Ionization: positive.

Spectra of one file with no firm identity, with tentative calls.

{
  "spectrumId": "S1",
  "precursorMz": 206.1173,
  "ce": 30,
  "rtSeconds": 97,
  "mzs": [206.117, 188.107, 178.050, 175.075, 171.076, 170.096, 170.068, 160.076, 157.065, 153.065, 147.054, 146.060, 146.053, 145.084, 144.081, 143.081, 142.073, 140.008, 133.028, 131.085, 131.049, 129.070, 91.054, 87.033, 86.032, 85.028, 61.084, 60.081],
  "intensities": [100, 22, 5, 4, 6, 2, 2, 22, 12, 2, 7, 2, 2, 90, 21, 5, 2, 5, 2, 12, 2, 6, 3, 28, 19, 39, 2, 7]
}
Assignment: Ion C12H16NO2+, likely [M+H]+ of C12H15NO2; structure open.

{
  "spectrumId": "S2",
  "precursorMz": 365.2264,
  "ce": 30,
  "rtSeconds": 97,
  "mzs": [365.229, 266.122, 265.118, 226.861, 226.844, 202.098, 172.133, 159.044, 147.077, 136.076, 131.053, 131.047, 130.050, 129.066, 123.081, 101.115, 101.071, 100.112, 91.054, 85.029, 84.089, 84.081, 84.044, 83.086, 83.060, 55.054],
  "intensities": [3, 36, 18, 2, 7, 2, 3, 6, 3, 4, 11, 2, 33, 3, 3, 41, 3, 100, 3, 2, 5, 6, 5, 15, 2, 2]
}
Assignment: Best ion formula, uncertain: C19H30N3O4+. The selected precursor is its M+1 isotope peak.

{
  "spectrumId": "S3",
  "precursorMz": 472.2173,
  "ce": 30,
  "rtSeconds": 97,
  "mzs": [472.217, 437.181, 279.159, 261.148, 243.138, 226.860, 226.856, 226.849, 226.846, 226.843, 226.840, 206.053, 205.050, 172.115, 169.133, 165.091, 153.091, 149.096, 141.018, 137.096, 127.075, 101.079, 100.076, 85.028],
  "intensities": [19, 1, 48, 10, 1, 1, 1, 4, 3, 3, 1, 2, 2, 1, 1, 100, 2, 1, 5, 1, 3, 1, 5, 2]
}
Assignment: [M+NH4]+ of C22H30O10; probably alpha-CEHC glucuronide, Cc1c(C)c2c(c(C)c1OC1OC(C(=O)O)C(O)C(O)C1O)CCC(C)(CCC(=O)O)O2 or a near isomer. Class: Organooxygen compounds.
Ranked candidates for C22H30O10 [M+NH4]+: alpha-CEHC glucuronide, Cc1c(C)c2c(c(C)c1OC1OC(C(=O)O)C(O)C(O)C1O)CCC(C)(CCC(=O)O)O2 (0.35); none of these (0.65)
Assigned peaks: 141.018 = C6H5O4+; 165.091 = C10H13O2+; 261.148 = C16H21O3+; 279.159 = C16H23O4+; 472.217 = C22H34NO10+ precursor

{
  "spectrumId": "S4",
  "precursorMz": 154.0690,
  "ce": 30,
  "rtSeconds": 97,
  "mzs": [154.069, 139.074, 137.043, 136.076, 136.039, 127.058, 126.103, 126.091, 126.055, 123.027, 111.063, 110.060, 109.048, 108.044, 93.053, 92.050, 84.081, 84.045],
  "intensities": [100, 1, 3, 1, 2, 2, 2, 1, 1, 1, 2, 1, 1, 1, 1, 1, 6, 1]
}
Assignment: Best ion formula, uncertain: C7H9N2O2+. The selected precursor is its M+1 isotope peak.

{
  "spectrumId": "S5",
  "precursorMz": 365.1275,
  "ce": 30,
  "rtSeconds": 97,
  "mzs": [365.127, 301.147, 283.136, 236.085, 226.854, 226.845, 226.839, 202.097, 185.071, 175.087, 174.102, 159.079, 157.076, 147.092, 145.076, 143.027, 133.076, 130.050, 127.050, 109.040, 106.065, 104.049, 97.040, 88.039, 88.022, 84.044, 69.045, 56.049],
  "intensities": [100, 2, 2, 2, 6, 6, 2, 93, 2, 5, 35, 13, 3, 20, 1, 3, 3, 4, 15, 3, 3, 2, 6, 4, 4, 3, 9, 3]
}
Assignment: Ion C16H21N4O4S+, likely [M+H]+ of C16H20N4O4S; structure open.
Assigned peaks: 69.045 = C3H5N2+; 97.040 = C4H5N2O+; 127.050 = C5H7N2O2+; 147.092 = C9H11N2+; 159.079 = C9H9N3+•; 174.102 = C10H12N3+; 175.087 = C10H11N2O+; 202.097 = C11H12N3O+; 365.127 = C16H21N4O4S+ precursor

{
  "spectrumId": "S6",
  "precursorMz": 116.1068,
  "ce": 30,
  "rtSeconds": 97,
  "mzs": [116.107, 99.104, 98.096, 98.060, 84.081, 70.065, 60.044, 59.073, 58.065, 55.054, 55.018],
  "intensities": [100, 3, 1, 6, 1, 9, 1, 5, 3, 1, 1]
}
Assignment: [M]+ of C6H14NO; best candidate, uncertain: Acetonyltrimethylammonium, CC(=O)C[N+](C)(C)C.
Ranked candidates for C6H14NO [M]+: Acetonyltrimethylammonium, CC(=O)C[N+](C)(C)C (0.70); none of these (0.30)
Assigned peaks: 55.018 = C3H3O+ (loss of C3H11N); 55.054 = C4H7+ (loss of C2H7NO); 58.065 = C3H8N+ (loss of C3H6O); 60.044 = C2H6NO+ (loss of C4H8); 70.065 = C4H8N+ (loss of C2H6O); 84.081 = C5H10N+ (loss of CH4O); 98.096 = C6H12N+ (loss of H2O); 116.107 = C6H14NO+ precursor

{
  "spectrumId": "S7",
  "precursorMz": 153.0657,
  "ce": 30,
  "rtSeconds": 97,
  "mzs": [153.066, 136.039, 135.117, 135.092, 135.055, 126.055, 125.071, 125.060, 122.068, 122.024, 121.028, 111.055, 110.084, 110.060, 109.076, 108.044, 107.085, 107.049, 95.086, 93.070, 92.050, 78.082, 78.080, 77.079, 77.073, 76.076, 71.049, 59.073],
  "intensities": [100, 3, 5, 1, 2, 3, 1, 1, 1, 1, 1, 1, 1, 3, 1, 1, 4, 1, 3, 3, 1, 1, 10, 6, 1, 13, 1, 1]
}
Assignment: Ion C7H9N2O2+, likely [M+H]+ of C7H8N2O2; structure open.

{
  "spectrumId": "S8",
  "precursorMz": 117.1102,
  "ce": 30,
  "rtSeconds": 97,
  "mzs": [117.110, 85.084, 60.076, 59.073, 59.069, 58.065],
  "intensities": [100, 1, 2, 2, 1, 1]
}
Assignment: The ion is C6H14NO+. The selected precursor is its M+1 isotope peak.

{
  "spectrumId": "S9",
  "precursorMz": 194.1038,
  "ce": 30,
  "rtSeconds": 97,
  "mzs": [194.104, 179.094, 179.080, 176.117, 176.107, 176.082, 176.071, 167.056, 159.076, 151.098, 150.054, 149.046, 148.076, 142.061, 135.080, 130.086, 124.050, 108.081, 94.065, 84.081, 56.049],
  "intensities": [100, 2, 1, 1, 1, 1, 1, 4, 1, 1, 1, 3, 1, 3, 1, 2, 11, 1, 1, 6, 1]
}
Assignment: Best ion formula, uncertain: C8H12N5O+.
Ranked candidates for C8H11N5O [M+H]+: CN(C)c1nc(O)c2c(ncn2C)n1 (0.24); 2-(dimethylamino)-9-methyl-1H-purin-6-one, CN(C)c1nc2c(ncn2C)c(=O)[nH]1 (0.05); none of these (0.71)
Assigned peaks: 56.049 = C3H6N+; 84.081 = C5H10N+; 94.065 = C6H8N+; 124.050 = C5H6N3O+ (loss of C3H6N2); 149.046 = C6H5N4O+ (loss of C2H7N); 151.098 = C7H11N4+ (loss of HNCO); 194.104 = C8H12N5O+ precursor

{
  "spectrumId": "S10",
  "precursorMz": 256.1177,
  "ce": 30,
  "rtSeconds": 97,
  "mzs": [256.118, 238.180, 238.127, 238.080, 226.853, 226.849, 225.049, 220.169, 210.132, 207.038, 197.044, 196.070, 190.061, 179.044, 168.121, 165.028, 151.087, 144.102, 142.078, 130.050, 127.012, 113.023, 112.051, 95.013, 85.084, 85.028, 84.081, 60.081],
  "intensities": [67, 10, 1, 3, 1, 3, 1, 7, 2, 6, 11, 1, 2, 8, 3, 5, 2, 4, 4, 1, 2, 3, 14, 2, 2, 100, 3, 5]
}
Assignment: Neutral losses: C3H9N to 197.044. Low-mass fragments fit 112.051 C4H6N3O+, 85.028 C4H5O2+, 60.081 C3H10N+. Commonly read as 85.028 (the acylcarnitine marker), though other structures fit. Formula candidates: C12H18NO5+ (score 0.29, explains 48%).

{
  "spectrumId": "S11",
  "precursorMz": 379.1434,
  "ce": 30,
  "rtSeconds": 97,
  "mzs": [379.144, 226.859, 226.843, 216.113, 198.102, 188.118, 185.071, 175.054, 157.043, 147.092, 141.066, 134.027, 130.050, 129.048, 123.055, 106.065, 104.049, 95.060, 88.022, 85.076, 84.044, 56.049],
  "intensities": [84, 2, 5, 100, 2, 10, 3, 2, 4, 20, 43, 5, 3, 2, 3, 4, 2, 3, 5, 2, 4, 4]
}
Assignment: Formula candidates: C17H23N4O4S+ (score 0.56, explains 93%). Top candidate: [M+H]+ of C17H22N4O4S. Assuming C17H23N4O4S+: assigned ions: 216.113 C12H14N3O+, 188.118 C11H14N3+, 147.092 C9H11N2+, 141.066 C6H9N2O2+, 134.027 C4H8NO2S+, 88.022 C3H6NS+, 56.049 C3H6N+.

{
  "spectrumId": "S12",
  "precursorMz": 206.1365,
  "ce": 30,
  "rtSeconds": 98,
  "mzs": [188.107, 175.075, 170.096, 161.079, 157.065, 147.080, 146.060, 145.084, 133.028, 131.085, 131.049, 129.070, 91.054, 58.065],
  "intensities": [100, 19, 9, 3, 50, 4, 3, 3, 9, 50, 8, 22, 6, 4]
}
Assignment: Not annotated.

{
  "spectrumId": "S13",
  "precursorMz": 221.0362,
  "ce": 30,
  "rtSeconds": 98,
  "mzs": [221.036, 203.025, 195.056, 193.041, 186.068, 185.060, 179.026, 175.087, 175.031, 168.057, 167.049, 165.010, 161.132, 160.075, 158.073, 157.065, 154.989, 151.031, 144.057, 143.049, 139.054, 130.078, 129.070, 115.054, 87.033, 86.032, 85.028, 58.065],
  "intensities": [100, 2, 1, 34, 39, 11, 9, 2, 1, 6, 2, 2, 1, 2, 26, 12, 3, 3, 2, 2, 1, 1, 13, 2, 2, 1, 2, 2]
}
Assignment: Ion C12H10ClO2+, likely [M+H]+ of C12H9ClO2; structure open.
Assigned peaks: 85.028 = C4H5O2+; 115.054 = C9H7+; 129.070 = C10H9+ (loss of C2HClO2); 143.049 = C10H7O+ (loss of C2H3ClO); 151.031 = C9H8Cl+ (loss of C3H2O2); 154.989 = C7H4ClO2+ (loss of C5H6); 157.065 = C11H9O+ (loss of CHClO); 158.073 = C11H10O+•; 165.010 = C9H6ClO+ (loss of C3H4O); 167.049 = C12H7O+ (loss of H3ClO); 168.057 = C12H8O+•; 179.026 = C10H8ClO+ (loss of C2H2O); 185.060 = C12H9O2+ (loss of HCl); 186.068 = C12H10O2+•; 193.041 = C11H10ClO+ (loss of CO); 203.025 = C12H8ClO+ (loss of H2O); 221.036 = C12H10ClO2+ precursor

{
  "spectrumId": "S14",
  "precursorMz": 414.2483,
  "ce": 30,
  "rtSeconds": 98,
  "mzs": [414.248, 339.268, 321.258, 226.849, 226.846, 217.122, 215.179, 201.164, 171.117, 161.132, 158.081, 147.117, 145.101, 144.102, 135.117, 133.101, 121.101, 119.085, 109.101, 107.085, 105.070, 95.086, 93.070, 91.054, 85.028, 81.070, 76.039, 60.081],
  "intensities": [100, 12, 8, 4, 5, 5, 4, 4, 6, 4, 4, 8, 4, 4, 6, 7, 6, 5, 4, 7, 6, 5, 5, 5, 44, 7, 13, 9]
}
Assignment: A weak lead: CAR 14:3;O3, C21H35NO7, [M+H]+.
Assigned peaks: 60.081 = C3H10N+; 76.039 = C2H6NO2+; 81.070 = C6H9+; 85.028 = C4H5O2+; 91.054 = C7H7+; 93.070 = C7H9+; 95.086 = C7H11+; 105.070 = C8H9+; 107.085 = C8H11+; 109.101 = C8H13+; 119.085 = C9H11+; 121.101 = C9H13+; 133.101 = C10H13+; 135.117 = C10H15+; 144.102 = C7H14NO2+; 145.101 = C11H13+; 147.117 = C11H15+; 158.081 = C7H12NO3+; 161.132 = C12H17+; 171.117 = C13H15+; 201.164 = C15H21+; 215.179 = C16H23+; 217.122 = C14H17O2+; 414.248 = C21H36NO7+ precursor

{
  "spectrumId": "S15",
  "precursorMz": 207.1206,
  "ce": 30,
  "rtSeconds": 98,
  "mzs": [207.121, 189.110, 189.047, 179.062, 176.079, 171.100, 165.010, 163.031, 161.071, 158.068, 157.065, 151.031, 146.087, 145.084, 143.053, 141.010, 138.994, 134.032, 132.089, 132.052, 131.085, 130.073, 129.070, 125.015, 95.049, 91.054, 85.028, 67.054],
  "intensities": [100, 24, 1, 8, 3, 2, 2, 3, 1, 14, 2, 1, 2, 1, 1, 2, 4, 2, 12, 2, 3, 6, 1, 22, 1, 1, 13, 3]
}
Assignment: Best ion formula, uncertain: C12H16NO2+. The selected precursor is its M+1 isotope peak.

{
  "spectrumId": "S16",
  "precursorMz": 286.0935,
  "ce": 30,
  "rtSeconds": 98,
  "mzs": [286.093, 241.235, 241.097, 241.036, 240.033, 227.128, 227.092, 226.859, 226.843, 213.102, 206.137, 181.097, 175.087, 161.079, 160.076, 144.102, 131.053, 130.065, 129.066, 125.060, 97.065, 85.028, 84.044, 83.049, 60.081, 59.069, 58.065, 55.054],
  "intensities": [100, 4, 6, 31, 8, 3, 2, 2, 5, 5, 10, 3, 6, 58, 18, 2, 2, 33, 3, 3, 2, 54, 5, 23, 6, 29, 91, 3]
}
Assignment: Neutral losses: C2H7N to 241.036, SO3 to 206.137. Low-mass fragments fit 130.065 C9H8N+, 85.028 C4H5O2+, 84.044 C4H6NO+, 83.049 C5H7O+, 60.081 C3H10N+, 58.065 C3H8N+. Commonly read as 130.065 (indole methylene), 85.028 (the acylcarnitine marker), though other structures fit.

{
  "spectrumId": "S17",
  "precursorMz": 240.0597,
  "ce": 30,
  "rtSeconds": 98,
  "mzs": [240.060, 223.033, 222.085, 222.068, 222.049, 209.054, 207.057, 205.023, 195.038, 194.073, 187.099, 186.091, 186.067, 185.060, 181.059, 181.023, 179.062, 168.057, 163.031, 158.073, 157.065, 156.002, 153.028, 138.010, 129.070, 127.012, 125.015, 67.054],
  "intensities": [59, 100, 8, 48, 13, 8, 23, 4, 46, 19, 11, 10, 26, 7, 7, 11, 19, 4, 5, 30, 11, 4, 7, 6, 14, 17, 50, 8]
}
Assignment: The ion is C12H13ClNO2+. The selected precursor is its M+2 isotope peak.

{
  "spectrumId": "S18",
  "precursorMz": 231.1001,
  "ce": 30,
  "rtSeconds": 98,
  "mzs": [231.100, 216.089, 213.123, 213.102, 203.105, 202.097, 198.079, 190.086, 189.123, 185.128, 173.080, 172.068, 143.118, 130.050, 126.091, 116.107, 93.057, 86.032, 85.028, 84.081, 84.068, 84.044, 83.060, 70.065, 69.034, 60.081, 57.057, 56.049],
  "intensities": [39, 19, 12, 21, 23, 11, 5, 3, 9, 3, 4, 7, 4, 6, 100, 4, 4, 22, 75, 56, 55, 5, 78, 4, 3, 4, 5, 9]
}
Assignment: Neutral losses: CO to 203.105. Low-mass fragments fit 126.091 C7H12NO+, 85.028 C4H5O2+, 84.081 C5H10N+, 83.060 C4H7N2+, 56.049 C3H6N+. Commonly read as 85.028 (the acylcarnitine marker), 84.081 (lysine or pipecolate immonium), though other structures fit.

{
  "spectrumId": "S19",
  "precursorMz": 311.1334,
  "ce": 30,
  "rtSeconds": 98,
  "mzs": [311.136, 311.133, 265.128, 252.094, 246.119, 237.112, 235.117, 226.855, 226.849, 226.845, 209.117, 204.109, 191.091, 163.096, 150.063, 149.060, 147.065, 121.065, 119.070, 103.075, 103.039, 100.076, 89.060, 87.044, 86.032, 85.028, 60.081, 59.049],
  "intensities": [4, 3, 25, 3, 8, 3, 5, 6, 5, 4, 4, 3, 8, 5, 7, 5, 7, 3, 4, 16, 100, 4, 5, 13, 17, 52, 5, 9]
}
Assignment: Ion C12H23O9+, likely [M+H]+ of C12H22O9; structure open.
Assigned peaks: 59.049 = C3H7O+; 85.028 = C4H5O2+; 87.044 = C4H7O2+; 89.060 = C4H9O2+; 103.039 = C4H7O3+; 103.075 = C5H11O2+; 147.065 = C6H11O4+; 149.060 = C9H9O2+; 163.096 = C7H15O4+; 191.091 = C8H15O5+; 235.117 = C10H19O6+ (loss of C2H4O3); 265.128 = C11H21O7+ (loss of CH2O2); 311.133 = C12H23O9+ precursor; 311.136 = C12H23O9+ precursor
